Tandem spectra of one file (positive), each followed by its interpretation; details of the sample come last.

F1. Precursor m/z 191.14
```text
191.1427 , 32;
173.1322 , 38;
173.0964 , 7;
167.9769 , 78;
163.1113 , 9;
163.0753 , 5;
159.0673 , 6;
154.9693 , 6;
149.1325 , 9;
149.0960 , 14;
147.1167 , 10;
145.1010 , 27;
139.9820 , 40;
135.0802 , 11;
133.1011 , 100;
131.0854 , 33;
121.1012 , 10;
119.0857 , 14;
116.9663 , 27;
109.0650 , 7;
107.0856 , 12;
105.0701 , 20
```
Small ions: 149.1325 C11H17+, 147.1167 C11H15+, 145.1010 C11H13+, 133.1011 C10H13+, 131.0854 C10H11+, 119.0857 C9H11+. No formula scored well. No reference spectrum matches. tR 123 s.

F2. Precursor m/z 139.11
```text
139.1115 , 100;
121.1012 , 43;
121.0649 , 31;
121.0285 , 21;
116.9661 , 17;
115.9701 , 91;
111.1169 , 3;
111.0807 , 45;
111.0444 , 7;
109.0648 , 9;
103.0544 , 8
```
Small ions: 111.0807 C7H11O+, 109.0648 C7H9O+. No formula scored well. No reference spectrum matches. tR 123 s.

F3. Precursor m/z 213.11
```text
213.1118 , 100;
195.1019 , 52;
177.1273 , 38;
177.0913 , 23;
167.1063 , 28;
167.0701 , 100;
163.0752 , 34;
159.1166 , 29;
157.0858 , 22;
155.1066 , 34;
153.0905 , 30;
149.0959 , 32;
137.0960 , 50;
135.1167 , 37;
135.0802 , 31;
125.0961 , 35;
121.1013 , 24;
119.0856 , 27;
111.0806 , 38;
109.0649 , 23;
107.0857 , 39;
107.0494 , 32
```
Small ions: 157.0858 C8H13O3+, 149.0959 C10H13O+, 135.0802 C9H11O+. No formula scored well. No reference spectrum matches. tR 124 s.

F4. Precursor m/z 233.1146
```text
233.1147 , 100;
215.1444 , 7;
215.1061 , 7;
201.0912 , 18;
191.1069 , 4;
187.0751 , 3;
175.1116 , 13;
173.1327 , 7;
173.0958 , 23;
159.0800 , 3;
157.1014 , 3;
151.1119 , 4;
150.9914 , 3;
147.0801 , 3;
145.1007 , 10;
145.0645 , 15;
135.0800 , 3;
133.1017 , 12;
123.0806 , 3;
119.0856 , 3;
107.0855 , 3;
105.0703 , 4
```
Small ions: 151.1119 C10H15O+, 133.1017 C10H13+, 123.0806 C8H11O+, 119.0856 C9H11+, 107.0855 C8H11+, 105.0703 C8H9+. No formula scored well. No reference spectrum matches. tR 126 s.

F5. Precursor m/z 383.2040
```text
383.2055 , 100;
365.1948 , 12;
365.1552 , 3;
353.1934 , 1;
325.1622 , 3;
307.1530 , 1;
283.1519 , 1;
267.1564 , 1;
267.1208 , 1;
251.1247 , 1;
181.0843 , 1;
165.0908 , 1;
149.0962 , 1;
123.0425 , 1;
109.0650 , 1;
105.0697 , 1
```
No formula scored well. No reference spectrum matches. tR 126 s.

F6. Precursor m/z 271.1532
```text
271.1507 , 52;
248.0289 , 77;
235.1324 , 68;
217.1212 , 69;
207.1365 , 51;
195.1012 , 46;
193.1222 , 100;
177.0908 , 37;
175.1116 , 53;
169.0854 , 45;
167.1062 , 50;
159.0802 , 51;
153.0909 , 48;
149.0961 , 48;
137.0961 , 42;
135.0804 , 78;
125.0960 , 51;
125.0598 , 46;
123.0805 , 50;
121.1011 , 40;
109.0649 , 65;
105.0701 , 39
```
Small ions: 149.0961 C10H13O+, 137.0961 C9H13O+, 135.0804 C9H11O+, 125.0960 C8H13O+, 125.0598 C7H9O2+, 123.0805 C8H11O+, 109.0649 C7H9O+, 105.0701 C8H9+. No formula scored well. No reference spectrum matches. tR 128 s.

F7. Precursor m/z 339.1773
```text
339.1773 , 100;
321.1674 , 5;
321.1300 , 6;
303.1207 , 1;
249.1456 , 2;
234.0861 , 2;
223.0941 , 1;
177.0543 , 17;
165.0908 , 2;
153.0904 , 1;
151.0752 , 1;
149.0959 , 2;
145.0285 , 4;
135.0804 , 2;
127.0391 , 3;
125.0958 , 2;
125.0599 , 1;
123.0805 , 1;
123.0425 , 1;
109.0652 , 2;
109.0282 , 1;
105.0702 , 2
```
Small ions: 149.0959 C10H13O+, 135.0804 C9H11O+, 127.0391 C6H7O3+, 125.0599 C7H9O2+, 123.0805 C8H11O+, 109.0652 C7H9O+, 109.0282 C6H5O2+, 105.0702 C8H9+. No formula scored well. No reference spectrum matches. tR 128 s.

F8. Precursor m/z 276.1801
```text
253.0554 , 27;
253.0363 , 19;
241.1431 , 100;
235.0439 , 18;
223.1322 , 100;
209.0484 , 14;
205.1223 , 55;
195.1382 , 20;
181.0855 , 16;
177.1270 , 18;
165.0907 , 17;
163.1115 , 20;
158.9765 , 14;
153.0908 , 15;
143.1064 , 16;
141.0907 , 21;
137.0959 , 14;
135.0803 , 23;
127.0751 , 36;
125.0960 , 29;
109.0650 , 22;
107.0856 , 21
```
Small ions: 143.1064 C8H15O2+, 141.0907 C8H13O2+, 125.0960 C8H13O+, 107.0856 C8H11+. No formula scored well. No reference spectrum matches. tR 128 s.

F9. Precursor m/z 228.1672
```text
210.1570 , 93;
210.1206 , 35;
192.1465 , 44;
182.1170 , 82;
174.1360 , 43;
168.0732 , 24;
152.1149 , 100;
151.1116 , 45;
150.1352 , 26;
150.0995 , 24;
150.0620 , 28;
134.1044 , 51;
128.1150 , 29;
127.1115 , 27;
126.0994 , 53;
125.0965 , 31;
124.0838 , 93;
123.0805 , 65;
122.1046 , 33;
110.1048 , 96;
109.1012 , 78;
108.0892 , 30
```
The ion is C13H23O3+. What was isolated is the M+1 isotope of that ion. tR 130 s.

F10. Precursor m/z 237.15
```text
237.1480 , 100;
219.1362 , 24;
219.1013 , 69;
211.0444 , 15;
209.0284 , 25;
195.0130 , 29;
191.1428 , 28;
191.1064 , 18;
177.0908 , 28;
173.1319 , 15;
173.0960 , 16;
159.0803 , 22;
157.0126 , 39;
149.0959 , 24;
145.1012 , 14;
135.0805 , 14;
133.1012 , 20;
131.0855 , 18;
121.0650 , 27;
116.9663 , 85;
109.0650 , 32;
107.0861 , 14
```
Small ions: 173.1319 C13H17+, 149.0959 C10H13O+, 145.1012 C11H13+, 135.0805 C9H11O+, 133.1012 C10H13+, 131.0855 C10H11+, 121.0650 C8H9O+, 109.0650 C7H9O+, 107.0861 C8H11+. No formula scored well. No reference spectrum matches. tR 130 s.

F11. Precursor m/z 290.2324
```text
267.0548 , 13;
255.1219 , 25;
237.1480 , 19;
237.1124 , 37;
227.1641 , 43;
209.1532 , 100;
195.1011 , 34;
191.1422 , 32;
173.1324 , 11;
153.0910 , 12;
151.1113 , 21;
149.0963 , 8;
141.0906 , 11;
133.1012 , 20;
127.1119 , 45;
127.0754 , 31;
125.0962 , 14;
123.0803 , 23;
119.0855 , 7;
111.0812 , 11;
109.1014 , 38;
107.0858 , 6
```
Small ions: 127.1119 C8H15O+. No formula scored well. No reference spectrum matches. tR 133 s.

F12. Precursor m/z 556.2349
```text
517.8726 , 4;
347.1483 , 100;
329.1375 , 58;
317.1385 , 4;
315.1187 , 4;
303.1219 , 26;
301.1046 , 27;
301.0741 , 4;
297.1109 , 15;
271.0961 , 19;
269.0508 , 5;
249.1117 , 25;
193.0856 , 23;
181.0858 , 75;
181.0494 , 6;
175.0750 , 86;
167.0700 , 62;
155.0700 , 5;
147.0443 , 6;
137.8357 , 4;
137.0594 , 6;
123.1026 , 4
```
No formula scored well. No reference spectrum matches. tR 133 s.

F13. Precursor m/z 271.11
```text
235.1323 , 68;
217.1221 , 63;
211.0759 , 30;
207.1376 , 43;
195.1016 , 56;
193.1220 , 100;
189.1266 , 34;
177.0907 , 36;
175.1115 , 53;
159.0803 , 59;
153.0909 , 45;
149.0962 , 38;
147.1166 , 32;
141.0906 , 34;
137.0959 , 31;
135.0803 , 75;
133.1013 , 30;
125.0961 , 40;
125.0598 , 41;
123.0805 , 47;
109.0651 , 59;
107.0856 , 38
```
Small ions: 149.0962 C10H13O+, 147.1166 C11H15+, 137.0959 C9H13O+, 135.0803 C9H11O+, 133.1013 C10H13+, 125.0961 C8H13O+, 125.0598 C7H9O2+, 123.0805 C8H11O+, 109.0651 C7H9O+, 107.0856 C8H11+. No formula scored well. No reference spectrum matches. tR 133 s.

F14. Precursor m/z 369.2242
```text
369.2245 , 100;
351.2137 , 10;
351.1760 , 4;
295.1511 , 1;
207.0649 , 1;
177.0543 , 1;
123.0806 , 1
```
Small ions: 123.0806 C8H11O+. No formula scored well. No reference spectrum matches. tR 134 s.

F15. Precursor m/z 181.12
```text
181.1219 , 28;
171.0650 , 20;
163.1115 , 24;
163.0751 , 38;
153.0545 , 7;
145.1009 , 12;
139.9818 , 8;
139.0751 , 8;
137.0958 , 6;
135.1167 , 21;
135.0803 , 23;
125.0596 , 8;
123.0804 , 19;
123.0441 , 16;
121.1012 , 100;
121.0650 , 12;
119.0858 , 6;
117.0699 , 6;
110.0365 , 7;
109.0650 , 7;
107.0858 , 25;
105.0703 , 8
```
Small ions: 137.0958 C9H13O+, 135.0803 C9H11O+, 123.0804 C8H11O+, 121.0650 C8H9O+, 109.0650 C7H9O+, 107.0858 C8H11+, 105.0703 C8H9+. No formula scored well. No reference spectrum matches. tR 137 s.

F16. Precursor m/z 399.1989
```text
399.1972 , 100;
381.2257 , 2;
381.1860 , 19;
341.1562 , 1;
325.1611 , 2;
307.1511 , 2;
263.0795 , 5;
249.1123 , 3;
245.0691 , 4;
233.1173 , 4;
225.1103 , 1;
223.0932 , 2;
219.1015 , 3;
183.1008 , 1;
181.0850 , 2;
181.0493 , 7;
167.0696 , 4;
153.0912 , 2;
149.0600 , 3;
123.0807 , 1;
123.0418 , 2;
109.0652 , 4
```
Small ions: 153.0912 C9H13O2+, 123.0807 C8H11O+, 109.0652 C7H9O+. No formula scored well. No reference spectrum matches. tR 141 s.

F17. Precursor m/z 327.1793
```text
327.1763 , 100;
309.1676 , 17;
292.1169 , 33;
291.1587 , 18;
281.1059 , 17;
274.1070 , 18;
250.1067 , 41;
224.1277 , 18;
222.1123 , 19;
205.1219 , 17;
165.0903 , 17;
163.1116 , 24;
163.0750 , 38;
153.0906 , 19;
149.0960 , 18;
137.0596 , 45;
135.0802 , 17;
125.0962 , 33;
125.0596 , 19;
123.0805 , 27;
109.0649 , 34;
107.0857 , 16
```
Small ions: 163.1116 C11H15O+, 149.0960 C10H13O+, 135.0802 C9H11O+, 125.0962 C8H13O+, 125.0596 C7H9O2+, 123.0805 C8H11O+, 109.0649 C7H9O+, 107.0857 C8H11+. No formula scored well. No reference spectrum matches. tR 143 s.

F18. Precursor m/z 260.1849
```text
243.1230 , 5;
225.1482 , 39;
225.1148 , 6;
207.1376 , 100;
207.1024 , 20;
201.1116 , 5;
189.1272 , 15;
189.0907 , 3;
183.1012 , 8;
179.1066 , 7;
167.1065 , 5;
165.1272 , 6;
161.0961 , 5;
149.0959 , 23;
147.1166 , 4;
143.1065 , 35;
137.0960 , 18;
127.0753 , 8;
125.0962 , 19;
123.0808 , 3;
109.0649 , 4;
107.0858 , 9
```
Small ions: 143.1065 C8H15O2+, 127.0753 C7H11O2+, 125.0962 C8H13O+. No formula scored well. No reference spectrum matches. tR 144 s.

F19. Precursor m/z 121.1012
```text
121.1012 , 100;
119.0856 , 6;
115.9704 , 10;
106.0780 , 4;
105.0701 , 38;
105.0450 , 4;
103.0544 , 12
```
Small ions: 119.0856 C9H11+, 105.0701 C8H9+. No formula scored well. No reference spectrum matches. tR 145 s.

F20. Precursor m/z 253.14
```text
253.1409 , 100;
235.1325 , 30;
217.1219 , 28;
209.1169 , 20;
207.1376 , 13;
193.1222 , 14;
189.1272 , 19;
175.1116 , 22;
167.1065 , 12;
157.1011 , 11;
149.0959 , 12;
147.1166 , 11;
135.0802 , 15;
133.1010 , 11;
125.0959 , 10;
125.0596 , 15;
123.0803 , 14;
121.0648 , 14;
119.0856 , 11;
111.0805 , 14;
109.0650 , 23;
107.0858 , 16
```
Small ions: 125.0959 C8H13O+, 111.0805 C7H11O+. No formula scored well. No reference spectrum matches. tR 147 s.

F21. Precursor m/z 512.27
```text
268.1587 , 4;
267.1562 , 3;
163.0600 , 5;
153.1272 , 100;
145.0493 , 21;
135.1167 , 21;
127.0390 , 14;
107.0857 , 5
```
Small ions: 153.1272 C10H17O+, 135.1167 C10H15+, 127.0390 C6H7O3+. No formula scored well. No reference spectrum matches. tR 148 s.

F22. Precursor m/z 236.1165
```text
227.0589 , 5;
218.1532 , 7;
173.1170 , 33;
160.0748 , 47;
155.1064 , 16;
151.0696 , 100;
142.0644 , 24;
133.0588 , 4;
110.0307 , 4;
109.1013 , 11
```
Small ions: 173.1170 C9H17O3+, 155.1064 C9H15O2+, 142.0644 C10H8N+. No formula scored well. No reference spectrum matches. tR 149 s.

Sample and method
The study covers: Homo sapiens, Felis catus
MS platform: qExactive
Preparation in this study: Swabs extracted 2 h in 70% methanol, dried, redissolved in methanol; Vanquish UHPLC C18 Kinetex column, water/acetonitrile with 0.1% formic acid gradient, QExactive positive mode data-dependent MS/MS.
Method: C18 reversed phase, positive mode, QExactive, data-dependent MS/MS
Extract: 70% methanol swab extract
Title: Fermentation Festival Samples GNPS
